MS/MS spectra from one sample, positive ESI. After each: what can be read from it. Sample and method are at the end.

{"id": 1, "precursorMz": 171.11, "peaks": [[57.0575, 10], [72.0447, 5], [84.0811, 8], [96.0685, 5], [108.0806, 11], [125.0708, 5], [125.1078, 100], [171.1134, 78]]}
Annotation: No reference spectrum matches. Formula: undetermined. By mass alone: 125.0708 C6H9N2O+. Eluted at 9.1 min.

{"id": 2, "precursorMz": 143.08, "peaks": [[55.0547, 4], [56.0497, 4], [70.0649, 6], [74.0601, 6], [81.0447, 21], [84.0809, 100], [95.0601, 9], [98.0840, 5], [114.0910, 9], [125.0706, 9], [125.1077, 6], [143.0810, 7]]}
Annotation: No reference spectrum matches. Formula: undetermined. By mass alone: 125.0706 C6H9N2O+, 95.0601 C5H7N2+, 84.0809 C5H10N+, 81.0447 C4H5N2+, 74.0601 C3H8NO+, 70.0649 C4H8N+. Eluted at 9.1 min.

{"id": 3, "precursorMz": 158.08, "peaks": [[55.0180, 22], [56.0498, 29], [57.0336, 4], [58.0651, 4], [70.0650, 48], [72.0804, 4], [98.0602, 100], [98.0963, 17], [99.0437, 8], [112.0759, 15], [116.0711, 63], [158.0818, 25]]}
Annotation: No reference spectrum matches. Formula: undetermined. By mass alone: 116.0711 C5H10NO2+, 112.0759 C6H10NO+, 99.0437 C5H7O2+, 98.0963 C6H12N+, 98.0602 C5H8NO+, 70.0650 C4H8N+, 56.0498 C3H6N+, 55.0180 C3H3O+. Eluted at 9.1 min.

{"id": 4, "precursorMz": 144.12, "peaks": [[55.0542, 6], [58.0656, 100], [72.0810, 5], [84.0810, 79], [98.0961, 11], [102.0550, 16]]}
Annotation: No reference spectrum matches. Formula: undetermined. Eluted at 9.1 min.

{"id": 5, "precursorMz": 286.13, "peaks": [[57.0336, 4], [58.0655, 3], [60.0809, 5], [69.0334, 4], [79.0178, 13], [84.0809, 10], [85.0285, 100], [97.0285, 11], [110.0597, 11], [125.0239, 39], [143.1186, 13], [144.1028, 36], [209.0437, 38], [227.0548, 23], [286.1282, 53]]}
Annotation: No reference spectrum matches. Formula: undetermined. By mass alone: 125.0239 C6H5O3+, 110.0597 C6H8NO+, 97.0285 C5H5O2+, 85.0285 C4H5O2+, 84.0809 C5H10N+, 79.0178 C5H3O+. Eluted at 9.1 min.

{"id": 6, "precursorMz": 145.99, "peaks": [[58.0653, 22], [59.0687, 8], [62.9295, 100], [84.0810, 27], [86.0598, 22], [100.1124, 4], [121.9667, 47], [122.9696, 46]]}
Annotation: Probably not a sample metabolite as such: copper adduct ion, CuC4H7N2+. A better scan would help confirm this. (p = 0.74). Eluted at 9.1 min.

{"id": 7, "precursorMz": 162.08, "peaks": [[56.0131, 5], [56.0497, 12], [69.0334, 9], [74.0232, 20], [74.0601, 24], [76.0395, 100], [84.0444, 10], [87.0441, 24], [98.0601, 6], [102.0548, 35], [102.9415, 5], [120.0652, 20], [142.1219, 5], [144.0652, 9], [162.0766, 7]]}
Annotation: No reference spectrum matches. Formula: undetermined. By mass alone: 56.0497 C3H6N+. Eluted at 9.1 min.

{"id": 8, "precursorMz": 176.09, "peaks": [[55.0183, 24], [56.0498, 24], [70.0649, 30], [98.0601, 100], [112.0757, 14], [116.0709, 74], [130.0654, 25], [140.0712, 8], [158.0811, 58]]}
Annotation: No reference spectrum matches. Formula: undetermined. By mass alone: 158.0811 C7H12NO3+, 112.0757 C6H10NO+, 98.0601 C5H8NO+, 70.0649 C4H8N+. Eluted at 9.2 min.

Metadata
Sample origin: Homo sapiens
MS platform: Q Exactive
Run details: extract: chloroform/methanol/water (1:3:1); smoking: NonSmoker; clinical group: resistant hypertension patients; material: urine; method: pHILIC, Q Exactive, positive mode MS/MS
Title: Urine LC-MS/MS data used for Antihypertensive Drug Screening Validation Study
